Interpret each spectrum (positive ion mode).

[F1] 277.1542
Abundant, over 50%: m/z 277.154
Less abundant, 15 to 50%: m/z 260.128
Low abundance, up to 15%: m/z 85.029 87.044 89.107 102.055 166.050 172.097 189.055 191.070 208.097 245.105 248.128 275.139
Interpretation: Probably not a sample metabolite as such: calcium adduct ion, CaC9H25N4O3+. tR 1.6 min.

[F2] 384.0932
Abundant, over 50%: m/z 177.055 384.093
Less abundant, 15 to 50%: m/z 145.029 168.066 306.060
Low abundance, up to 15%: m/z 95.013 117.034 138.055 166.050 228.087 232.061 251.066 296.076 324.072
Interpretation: Neutral losses: C2H4O2 to 324.072. Tentative formulas, best first: C16H18NO10+, score 0.75; C17H22NO5S2+, score 0.22. Assuming C16H18NO10+: peaks explained: 324.072 C14H14NO8+, 306.060 C14H12NO7+, 296.076 C13H14NO7+, 232.061 C12H10NO4+, 228.087 C10H14NO5+, 177.055 C10H9O3+, 168.066 C8H10NO3+, 166.050 C8H8NO3+, 145.029 C9H5O2+, 138.055 C7H8NO2+, 117.034 C8H5O+, 95.013 C5H3O2+. tR 1.5 min.

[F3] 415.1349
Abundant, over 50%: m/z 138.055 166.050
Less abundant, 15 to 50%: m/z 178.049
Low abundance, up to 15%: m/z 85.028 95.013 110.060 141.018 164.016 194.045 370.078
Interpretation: Neutral losses: C2H7N to 370.078. Tentative formulas, best first: C17H23N2O10+, score 0.90. The first would be C17H22N2O10 as [M+H]+. Assuming C17H23N2O10+: fragment formulas: 370.078 C15H16NO10+, 178.049 C9H8NO3+, 166.050 C8H8NO3+, 138.055 C7H8NO2+, 110.060 C6H8NO+, 95.013 C5H3O2+. tR 1.6 min.

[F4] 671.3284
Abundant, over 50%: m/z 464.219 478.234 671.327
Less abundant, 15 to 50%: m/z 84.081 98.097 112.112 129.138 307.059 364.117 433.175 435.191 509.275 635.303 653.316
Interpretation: Neutral losses: H2O to 653.316, C6H10O5 to 509.275. Small ions: 129.138 C7H17N2+, 112.112 C7H14N+, 98.097 C6H12N+, 84.081 C5H10N+. Commonly read as 84.081 (lysine or pipecolate immonium), though other structures fit. Tentative formulas, best first: C34H47N4O10+, score 0.10. tR 1.4 min.

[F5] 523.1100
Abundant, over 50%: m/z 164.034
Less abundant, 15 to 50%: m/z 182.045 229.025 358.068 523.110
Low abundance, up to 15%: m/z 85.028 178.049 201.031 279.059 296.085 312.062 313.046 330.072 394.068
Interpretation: Neutral losses: C5H7NO3 to 394.068. Small ions: 85.028 C4H5O2+. tR 1.5 min.

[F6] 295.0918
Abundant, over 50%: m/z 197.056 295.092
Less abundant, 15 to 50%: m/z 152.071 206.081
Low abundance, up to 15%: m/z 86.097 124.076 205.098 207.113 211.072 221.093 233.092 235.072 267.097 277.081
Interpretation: Ion formula probably C13H15N2O6+. A better scan would help confirm this. tR 1.5 min.
Peaks: 152.071 = C8H10NO2+; 197.056 = C8H9N2O4+ (loss of C5H6O2); 206.081 = C11H12NO3+ (loss of C2H3NO3); 233.092 = C12H13N2O3+ (loss of CH2O3); 235.072 = C11H11N2O4+ (loss of C2H4O2); 267.097 = C12H15N2O5+ (loss of CO); 277.081 = C13H13N2O5+ (loss of H2O); 295.092 = C13H15N2O6+ precursor

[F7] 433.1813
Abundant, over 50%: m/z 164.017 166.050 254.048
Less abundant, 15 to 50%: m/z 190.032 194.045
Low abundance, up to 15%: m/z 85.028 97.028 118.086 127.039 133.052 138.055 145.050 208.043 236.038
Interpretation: Small ions: 138.055 C7H8NO2+, 127.039 C6H7O3+, 118.086 C5H12NO2+, 85.028 C4H5O2+. tR 1.8 min.

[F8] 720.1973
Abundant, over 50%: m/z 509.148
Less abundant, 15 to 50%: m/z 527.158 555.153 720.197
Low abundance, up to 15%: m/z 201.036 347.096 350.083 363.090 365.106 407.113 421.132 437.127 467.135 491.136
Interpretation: [M+Na]+ of C27H39NO20; a weak lead is HMBOA dihexose, COc1ccc2c(c1)OC(OC1OC(CO)C(O)C(OC3OC(CO)C(OC4OC(CO)C(O)C(O)C4O)C(O)C3O)C1O)C(=O)N2O or something close to it. tR 1.7 min.
Peaks: 347.096 = C12H20NaO10+; 363.090 = C12H20NaO11+; 365.106 = C12H22NaO11+; 421.132 = C15H26NaO12+; 509.148 = C18H30NaO15+; 527.158 = C18H32NaO16+; 555.153 = C19H32NaO17+; 720.197 = C27H39NNaO20+ precursor

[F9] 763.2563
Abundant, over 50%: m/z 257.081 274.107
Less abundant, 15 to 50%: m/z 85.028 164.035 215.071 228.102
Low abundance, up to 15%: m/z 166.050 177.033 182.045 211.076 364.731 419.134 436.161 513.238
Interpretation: Ion formula probably C42H41Cl2N6O4+. tR 1.7 min.
Peaks: 85.028 = C4H5O2+; 164.035 = C8H6NO3+; 436.161 = C27H28Cl2N+

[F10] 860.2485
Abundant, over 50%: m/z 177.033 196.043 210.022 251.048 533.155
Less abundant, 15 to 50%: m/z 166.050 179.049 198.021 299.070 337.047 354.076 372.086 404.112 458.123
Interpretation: Unassigned. tR 1.7 min.

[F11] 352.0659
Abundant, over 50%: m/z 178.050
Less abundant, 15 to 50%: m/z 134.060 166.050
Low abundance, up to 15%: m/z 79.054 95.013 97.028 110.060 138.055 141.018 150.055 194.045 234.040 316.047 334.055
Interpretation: Ion formula probably C15H14NO9+. tR 1.6 min.
Peaks: 79.054 = C6H7+; 95.013 = C5H3O2+; 97.028 = C5H5O2+; 134.060 = C8H8NO+; 138.055 = C7H8NO2+; 166.050 = C8H8NO3+; 178.050 = C9H8NO3+; 234.040 = C11H8NO5+

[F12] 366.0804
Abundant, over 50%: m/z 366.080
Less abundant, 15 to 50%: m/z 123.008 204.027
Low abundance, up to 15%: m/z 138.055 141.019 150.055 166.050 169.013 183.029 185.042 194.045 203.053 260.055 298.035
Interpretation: Neutral losses: C6H10O5 to 204.027. Small ions: 141.019 C6H5O4+, 138.055 C7H8NO2+. Tentative formulas, best first: C17H17FNO5S+, score 0.33; C14H17NNaO9+, score 0.14. tR 1.5 min.

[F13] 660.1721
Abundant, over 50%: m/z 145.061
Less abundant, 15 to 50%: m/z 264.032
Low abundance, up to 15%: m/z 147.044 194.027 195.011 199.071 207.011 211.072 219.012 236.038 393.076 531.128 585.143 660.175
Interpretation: Likely formula C26H33N3O15S ([M+H]+, ion C26H34N3O15S+). Likely class: Carboxylic acids and derivatives. tR 1.7 min.
Peaks: 145.061 = C5H9N2O3+; 147.044 = C9H7O2+; 194.027 = C9H8NO2S+; 195.011 = C9H7O3S+; 199.071 = C8H11N2O4+; 207.011 = C10H7O3S+; 211.072 = C9H11N2O4+; 236.038 = C11H10NO3S+; 660.175 = C26H34N3O15S+ precursor

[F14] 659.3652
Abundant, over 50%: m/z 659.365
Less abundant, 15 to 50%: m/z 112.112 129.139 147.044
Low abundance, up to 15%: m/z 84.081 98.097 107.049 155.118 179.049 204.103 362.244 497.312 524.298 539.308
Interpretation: Likely formula C34H50N4O9 ([M+H]+, ion C34H51N4O9+). tR 1.6 min.
Peaks: 84.081 = C5H10N+; 98.097 = C6H12N+; 107.049 = C7H7O+; 112.112 = C7H14N+; 129.139 = C7H17N2+; 147.044 = C9H7O2+; 155.118 = C8H15N2O+; 179.049 = C13H7O+; 204.103 = C12H14NO2+; 362.244 = C20H32N3O3+; 497.312 = C28H41N4O4+; 524.298 = C26H42N3O8+; 539.308 = C26H43N4O8+; 659.365 = C34H51N4O9+ precursor

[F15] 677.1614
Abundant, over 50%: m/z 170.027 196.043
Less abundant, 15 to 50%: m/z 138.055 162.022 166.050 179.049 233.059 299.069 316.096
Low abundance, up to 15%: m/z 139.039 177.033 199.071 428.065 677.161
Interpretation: Small ions: 139.039 C7H7O3+, 138.055 C7H8NO2+. tR 1.5 min.

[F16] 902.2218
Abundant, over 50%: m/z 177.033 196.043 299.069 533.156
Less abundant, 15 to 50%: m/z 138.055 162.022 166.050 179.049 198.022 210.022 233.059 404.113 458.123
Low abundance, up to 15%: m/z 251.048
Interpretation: Small ions: 138.055 C7H8NO2+. tR 1.6 min.

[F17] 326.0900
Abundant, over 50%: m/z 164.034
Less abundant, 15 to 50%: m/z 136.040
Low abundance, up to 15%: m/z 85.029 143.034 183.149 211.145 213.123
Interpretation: Tentative formulas, best first: C13H17N3O5P+, score 0.66; C11H20NO8S+, score 0.16; C14H17ClN3O4+, score 0.15. The first would be C13H16N3O5P as [M+H]+. Assuming C13H17N3O5P+: assigned ions: 136.040 C7H6NO2+, 85.029 C4H5O2+. tR 1.4 min.

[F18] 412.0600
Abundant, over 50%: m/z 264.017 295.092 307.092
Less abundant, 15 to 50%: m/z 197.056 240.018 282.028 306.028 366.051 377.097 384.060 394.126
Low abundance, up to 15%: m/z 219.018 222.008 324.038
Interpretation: Tentative formulas, best first: C16H15FN3O7S+, score 0.15. tR 1.7 min.

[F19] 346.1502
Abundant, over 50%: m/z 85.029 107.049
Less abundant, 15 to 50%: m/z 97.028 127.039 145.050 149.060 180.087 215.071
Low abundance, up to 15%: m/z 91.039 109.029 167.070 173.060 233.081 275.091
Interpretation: [M+NH4]+ of C15H20O8; a weak lead is O=C(O)CCc1ccc(OC2OC(CO)C(O)C(O)C2O)cc1 or something close to it. Likely class: Organooxygen compounds. tR 1.5 min.
Chance of each structure for C15H20O8 [M+NH4]+: O=C(O)CCc1ccc(OC2OC(CO)C(O)C(O)C2O)cc1, p=0.59; COC(=O)Cc1ccc(OC2OC(CO)C(O)C(O)C2O)cc1, p=0.11; Dihydromelilotoside, O=C(O)CCc1ccccc1OC1OC(CO)C(O)C(O)C1O, p=0.04; something else, p=0.26
Peaks: 85.029 = C4H5O2+; 91.039 = C3H7O3+; 97.028 = C5H5O2+; 107.049 = C7H7O+; 109.029 = C6H5O2+; 127.039 = C6H7O3+; 145.050 = C6H9O4+; 149.060 = C9H9O2+; 167.070 = C9H11O3+; 173.060 = C11H9O2+; 180.087 = C6H14NO5+; 215.071 = C13H11O3+; 233.081 = C13H13O4+; 275.091 = C15H15O5+ (loss of H9NO3)

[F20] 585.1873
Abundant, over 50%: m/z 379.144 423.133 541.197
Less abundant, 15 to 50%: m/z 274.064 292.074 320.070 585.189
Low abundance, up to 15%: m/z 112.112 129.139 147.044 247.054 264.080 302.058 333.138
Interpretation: Neutral losses: CO2 to 541.197, C6H10O5 to 423.133. Small ions: 129.139 C7H17N2+, 112.112 C7H14N+. Tentative formulas, best first: C32H29N2O9+, score 0.23. tR 1.5 min.

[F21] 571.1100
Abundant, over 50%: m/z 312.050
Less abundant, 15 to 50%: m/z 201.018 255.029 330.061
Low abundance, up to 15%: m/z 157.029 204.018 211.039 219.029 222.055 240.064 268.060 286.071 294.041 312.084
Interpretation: Ion formula probably C20H28KN4O11S+. This ion alone may not settle the call. tR 1.3 min.
Peaks: 312.084 = C12H19KNO6+; 330.061 = C8H16N3O9S+

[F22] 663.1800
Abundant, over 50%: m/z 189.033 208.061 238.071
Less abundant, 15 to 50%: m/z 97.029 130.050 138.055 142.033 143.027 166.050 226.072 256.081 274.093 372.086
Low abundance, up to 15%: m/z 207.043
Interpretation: Small ions: 138.055 C7H8NO2+, 130.050 C5H8NO3+, 97.029 C5H5O2+. tR 1.4 min.

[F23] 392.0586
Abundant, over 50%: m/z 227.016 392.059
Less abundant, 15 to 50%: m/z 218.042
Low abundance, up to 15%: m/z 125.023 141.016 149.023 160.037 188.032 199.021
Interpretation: Ion formula probably C15H15NNaO10+. tR 1.6 min.
Peaks: 160.037 = C7H7NNaO2+; 188.032 = C8H7NNaO3+; 199.021 = C6H8NaO6+; 218.042 = C9H9NNaO4+; 227.016 = C7H8NaO7+; 392.059 = C15H15NNaO10+ precursor

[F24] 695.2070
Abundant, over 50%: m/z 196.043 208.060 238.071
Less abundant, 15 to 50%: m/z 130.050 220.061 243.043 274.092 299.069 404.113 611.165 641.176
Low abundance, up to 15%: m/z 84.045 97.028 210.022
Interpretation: Neutral losses: 3 H2O to 641.176. Small ions: 130.050 C5H8NO3+, 97.028 C5H5O2+, 84.045 C4H6NO+. tR 1.7 min.

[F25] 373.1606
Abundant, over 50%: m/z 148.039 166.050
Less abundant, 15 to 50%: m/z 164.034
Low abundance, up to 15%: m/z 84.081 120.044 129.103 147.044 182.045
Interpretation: Tentative formulas, best first: C16H25N2O8+, score 0.75. The first would be C16H24N2O8 as [M+H]+. Assuming C16H25N2O8+: fragments: 182.045 C8H8NO4+, 166.050 C8H8NO3+, 164.034 C8H6NO3+, 148.039 C8H6NO2+, 147.044 C9H7O2+, 129.103 C6H13N2O+, 120.044 C7H6NO+. tR 1.7 min.

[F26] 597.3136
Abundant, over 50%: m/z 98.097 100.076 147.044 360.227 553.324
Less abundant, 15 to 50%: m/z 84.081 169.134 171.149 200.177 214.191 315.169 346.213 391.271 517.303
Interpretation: Neutral losses: CO2 to 553.324. Small ions: 171.149 C9H19N2O+, 169.134 C9H17N2O+, 100.076 C5H10NO+, 98.097 C6H12N+, 84.081 C5H10N+. Commonly read as 84.081 (lysine or pipecolate immonium), though other structures fit. tR 1.4 min.

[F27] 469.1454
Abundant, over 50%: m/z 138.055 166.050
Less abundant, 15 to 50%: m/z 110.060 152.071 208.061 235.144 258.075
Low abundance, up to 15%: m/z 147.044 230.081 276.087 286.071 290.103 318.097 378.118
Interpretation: Tentative formulas, best first: C20H25N2O11+, score 0.74. The first would be C20H24N2O11 as [M+H]+. Assuming C20H25N2O11+: main product ions: 378.118 C18H20NO8+, 318.097 C16H16NO6+, 290.103 C15H16NO5+, 286.071 C15H12NO5+, 276.087 C14H14NO5+, 235.144 C13H19N2O2+, 230.081 C13H12NO3+, 208.061 C10H10NO4+, 166.050 C8H8NO3+, 152.071 C8H10NO2+, 147.044 C9H7O2+, 138.055 C7H8NO2+, 110.060 C6H8NO+. tR 1.5 min.

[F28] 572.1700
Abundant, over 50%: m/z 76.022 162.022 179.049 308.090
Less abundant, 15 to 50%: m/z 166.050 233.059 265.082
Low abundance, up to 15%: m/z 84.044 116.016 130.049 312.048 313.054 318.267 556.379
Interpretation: Small ions: 130.049 C5H8NO3+, 84.044 C4H6NO+. tR 1.6 min.

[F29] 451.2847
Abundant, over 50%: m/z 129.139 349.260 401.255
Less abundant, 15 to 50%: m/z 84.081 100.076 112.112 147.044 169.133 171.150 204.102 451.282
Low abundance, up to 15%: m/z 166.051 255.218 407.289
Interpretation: Small ions: 171.150 C9H19N2O+, 129.139 C7H17N2+, 112.112 C7H14N+, 100.076 C5H10NO+, 84.081 C5H10N+. Commonly read as 84.081 (lysine or pipecolate immonium), though other structures fit. tR 1.4 min.

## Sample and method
Sample origin: Zea mays
Acquired on: Q-Exactive
Preparation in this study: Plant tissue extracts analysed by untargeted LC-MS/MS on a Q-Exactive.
This injection: treatment: uninoculated control; time: time point T4; material: sprout
Dataset: Corn Time Laps II
Accession: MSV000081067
